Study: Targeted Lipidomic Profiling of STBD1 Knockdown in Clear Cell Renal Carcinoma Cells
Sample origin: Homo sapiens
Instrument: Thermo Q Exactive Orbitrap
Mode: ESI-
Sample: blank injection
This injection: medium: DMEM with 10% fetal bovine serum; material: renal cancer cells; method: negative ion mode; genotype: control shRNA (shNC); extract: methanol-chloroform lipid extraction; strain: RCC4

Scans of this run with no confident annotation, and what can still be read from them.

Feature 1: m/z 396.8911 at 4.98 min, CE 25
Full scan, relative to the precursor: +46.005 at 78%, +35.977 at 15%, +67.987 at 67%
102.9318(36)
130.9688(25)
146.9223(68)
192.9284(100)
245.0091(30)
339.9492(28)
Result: Reads as inorganic or metal-containing ion. This scan alone may not settle the call.

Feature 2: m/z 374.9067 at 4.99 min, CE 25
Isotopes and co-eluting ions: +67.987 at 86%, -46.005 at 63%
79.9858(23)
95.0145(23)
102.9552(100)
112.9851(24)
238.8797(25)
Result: Reads as inorganic or metal-containing ion.

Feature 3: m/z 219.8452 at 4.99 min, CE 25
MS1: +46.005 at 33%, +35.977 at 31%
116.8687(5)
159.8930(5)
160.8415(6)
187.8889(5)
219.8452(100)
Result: Reads as inorganic or metal-containing ion.
